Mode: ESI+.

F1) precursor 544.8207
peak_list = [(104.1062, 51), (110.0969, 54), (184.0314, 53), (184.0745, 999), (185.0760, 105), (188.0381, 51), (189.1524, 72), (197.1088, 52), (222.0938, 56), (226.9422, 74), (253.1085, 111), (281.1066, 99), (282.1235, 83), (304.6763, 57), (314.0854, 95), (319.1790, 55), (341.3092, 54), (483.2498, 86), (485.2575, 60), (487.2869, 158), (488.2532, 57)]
Low-mass fragments fit 110.0969 C7H12N+, 104.1062 C5H14NO+. Retention time: 399 s.

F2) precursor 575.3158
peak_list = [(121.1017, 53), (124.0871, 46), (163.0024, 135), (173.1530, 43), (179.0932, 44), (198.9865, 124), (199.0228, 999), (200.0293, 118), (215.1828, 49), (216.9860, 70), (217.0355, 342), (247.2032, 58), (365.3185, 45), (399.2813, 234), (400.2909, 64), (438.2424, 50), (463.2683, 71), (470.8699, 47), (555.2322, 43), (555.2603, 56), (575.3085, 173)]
[M+Na]+ of C30H48O9; probably lithocholoyl-3-O-(beta-glucuronate), CC(CCC(=O)O)C1CCC2C3CCC4CC(OC5OC(C(=O)O)C(O)C(O)C5O)CCC4(C)C3CCC12C or a near isomer. Class: Steroids and steroid derivatives. Retention time: 327 s.
Chance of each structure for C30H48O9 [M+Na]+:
- lithocholoyl-3-O-(beta-glucuronate), CC(CCC(=O)O)C1CCC2C3CCC4CC(OC5OC(C(=O)O)C(O)C(O)C5O)CCC4(C)C3CCC12C: 0.21
- something else: 0.79

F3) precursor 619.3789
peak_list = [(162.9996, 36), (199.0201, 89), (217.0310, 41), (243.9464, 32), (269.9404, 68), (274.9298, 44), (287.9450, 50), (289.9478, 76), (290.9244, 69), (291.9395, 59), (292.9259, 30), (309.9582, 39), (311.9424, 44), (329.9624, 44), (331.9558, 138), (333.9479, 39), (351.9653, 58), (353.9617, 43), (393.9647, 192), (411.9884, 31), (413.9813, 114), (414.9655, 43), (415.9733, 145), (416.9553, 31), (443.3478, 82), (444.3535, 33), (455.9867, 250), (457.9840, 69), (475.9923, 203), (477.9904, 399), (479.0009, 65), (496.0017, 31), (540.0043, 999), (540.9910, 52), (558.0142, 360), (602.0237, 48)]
Tentative composition C35H55O9+. This scan alone may not settle the call. Some main peaks are unassigned, so the spectrum may be mixed. Retention time: 342 s.

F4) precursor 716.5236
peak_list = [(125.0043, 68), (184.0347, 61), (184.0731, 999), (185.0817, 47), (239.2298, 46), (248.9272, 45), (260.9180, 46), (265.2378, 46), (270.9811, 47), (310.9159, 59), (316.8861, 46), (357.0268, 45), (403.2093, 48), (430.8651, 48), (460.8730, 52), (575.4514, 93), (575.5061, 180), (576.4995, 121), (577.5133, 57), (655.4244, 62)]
Mass differences fit C2H8NO4P to 575.5061. Ion formula C39H75NO8P+; adduct and structure open. Class: Glycerophospholipids. This scan alone may not settle the call. Retention time: 447 s.

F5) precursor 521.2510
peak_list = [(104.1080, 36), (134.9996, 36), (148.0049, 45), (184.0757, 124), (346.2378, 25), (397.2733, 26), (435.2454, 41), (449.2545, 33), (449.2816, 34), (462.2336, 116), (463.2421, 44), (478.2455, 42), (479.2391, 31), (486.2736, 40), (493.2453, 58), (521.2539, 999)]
Mass differences fit C2H2O to 479.2391, HNCO to 478.2455. Retention time: 449 s.

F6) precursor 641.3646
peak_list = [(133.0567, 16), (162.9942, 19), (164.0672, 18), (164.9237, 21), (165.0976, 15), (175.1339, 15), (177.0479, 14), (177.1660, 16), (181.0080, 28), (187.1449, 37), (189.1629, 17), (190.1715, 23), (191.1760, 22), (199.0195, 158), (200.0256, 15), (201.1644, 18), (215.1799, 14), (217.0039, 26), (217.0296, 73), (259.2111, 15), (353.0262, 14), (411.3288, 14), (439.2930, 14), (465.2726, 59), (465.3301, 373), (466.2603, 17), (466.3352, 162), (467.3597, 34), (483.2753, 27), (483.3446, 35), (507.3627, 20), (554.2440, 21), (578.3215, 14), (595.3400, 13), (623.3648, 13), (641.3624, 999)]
Ion formula C35H54NaO9+; adduct and structure open. This scan alone may not settle the call. Retention time: 334 s.

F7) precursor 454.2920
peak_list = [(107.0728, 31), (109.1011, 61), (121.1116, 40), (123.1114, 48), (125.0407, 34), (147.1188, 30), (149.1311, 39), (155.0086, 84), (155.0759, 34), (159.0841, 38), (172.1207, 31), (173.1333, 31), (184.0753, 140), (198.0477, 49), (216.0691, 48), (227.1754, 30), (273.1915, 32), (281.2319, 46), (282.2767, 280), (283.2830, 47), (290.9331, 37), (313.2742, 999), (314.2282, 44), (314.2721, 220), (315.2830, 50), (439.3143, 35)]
Mass differences fit C2H8NO4P to 313.2742. Ion formula C21H45NO7P+; adduct and structure open. Class: Glycerophospholipids. This scan alone may not settle the call. Retention time: 351 s.

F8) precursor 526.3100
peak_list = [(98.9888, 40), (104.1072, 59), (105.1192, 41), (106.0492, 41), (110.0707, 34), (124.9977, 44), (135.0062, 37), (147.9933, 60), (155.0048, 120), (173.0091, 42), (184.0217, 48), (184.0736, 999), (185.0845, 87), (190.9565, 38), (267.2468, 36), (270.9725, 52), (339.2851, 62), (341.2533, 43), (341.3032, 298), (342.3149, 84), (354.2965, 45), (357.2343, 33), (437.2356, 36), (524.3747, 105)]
A weak lead: LPS 18:0, C24H48NO9P, [M+H]+. This scan alone may not settle the call. Retention time: 397 s.

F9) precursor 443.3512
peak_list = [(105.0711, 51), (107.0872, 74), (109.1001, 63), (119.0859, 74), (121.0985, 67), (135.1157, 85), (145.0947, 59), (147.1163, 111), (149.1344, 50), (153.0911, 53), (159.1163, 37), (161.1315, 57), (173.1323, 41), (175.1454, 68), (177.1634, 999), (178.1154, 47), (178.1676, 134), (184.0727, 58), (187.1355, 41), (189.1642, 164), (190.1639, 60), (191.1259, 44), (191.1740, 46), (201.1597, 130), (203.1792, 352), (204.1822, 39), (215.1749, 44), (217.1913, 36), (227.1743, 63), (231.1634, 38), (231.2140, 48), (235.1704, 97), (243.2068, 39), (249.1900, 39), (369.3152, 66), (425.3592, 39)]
Likely formula C29H46O3 ([M+H]+, ion C29H47O3+). Class: Prenol lipids. Retention time: 335 s.

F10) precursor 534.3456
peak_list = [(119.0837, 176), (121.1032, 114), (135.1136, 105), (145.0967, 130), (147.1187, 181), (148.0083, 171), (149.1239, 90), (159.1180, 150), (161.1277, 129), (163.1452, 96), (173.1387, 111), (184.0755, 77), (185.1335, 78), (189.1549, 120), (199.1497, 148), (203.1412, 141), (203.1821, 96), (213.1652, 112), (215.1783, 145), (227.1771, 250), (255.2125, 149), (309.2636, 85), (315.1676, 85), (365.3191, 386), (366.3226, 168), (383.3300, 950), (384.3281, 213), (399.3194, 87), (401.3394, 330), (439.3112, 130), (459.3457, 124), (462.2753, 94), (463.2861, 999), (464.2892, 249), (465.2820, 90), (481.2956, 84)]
Ion formula C27H52NO7S+; adduct and structure open. This scan alone may not settle the call. Retention time: 329 s.

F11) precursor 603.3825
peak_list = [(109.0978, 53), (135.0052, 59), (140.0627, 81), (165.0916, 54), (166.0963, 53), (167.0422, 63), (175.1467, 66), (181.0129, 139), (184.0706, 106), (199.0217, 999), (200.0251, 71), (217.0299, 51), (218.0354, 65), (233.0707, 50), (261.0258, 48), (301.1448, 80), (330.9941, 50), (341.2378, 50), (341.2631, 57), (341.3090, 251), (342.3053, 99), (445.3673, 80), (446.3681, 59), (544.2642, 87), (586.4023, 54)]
Tentative composition C33H56NaO8+. This scan alone may not settle the call. Retention time: 405 s.

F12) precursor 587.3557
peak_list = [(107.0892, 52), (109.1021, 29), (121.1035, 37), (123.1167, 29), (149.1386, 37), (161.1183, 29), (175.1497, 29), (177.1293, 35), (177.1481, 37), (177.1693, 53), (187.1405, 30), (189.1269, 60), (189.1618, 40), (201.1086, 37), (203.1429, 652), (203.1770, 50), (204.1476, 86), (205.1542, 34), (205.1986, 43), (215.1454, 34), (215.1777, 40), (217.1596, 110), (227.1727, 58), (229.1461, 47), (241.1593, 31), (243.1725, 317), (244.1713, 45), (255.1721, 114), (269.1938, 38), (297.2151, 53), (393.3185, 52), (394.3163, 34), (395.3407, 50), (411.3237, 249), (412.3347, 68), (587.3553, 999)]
Mass differences fit C6H8O6 to 411.3237. Low-mass fragments fit 149.1386 C5H17N4O+. Retention time: 338 s.

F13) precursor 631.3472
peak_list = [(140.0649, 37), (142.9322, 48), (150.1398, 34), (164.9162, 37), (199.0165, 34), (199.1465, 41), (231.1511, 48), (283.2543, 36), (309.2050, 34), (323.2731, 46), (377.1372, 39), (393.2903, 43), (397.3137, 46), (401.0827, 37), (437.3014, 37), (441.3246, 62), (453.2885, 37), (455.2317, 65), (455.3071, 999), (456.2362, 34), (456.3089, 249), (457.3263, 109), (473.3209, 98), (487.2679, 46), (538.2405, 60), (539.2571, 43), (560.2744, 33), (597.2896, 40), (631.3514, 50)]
Tentative composition C33H52NaO10+. This scan alone may not settle the call. Some main peaks are unassigned, so the spectrum may be mixed. Retention time: 332 s.

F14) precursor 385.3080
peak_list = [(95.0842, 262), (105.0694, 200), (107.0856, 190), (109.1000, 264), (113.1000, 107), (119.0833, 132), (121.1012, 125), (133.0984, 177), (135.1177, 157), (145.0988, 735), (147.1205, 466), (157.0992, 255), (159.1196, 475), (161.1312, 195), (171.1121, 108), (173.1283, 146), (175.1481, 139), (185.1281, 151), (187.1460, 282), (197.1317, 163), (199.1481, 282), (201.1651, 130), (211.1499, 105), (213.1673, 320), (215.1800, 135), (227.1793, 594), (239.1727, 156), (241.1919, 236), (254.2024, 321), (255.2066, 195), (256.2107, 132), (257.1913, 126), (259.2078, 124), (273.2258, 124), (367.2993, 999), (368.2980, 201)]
Ion formula C26H41O2+; adduct and structure open. This scan alone may not settle the call. Some main peaks are unassigned, so the spectrum may be mixed. Retention time: 343 s.

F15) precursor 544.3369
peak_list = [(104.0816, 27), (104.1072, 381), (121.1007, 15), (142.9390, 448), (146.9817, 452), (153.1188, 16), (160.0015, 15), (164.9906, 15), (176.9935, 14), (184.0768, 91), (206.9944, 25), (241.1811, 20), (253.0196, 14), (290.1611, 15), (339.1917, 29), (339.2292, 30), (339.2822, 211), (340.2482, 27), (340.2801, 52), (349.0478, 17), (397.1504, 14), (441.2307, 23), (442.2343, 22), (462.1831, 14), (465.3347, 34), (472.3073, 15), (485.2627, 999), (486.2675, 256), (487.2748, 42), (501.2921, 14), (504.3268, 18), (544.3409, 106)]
Mass differences fit C3H9N to 485.2627. Main product ions: 485.2627 C23H43NaO7P+, 340.2801 C18H39NNaO3+, 146.9817 C2H5NaO4P+, 104.1072 C5H14NO+. Likely formula C26H52NO7P ([M+Na]+, ion C26H52NNaO7P+). Class: Glycerophospholipids. Retention time: 364 s.

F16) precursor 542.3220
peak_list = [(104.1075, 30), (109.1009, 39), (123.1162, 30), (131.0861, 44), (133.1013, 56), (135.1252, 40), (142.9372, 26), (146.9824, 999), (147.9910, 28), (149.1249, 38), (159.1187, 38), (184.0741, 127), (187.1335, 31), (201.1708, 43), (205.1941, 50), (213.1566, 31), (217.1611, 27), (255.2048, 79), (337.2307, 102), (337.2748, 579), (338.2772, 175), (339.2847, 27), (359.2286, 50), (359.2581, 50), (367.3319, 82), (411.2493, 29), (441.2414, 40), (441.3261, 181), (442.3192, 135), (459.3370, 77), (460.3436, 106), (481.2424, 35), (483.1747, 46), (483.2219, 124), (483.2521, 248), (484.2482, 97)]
Peaks explained: 483.2521 C25H40O7P+, 460.3436 C28H46NO4+. Ion formula C28H49NO7P+; adduct and structure open. Retention time: 340 s.

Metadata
Source given for the study: animalia
Acquired on: maXis
Preparation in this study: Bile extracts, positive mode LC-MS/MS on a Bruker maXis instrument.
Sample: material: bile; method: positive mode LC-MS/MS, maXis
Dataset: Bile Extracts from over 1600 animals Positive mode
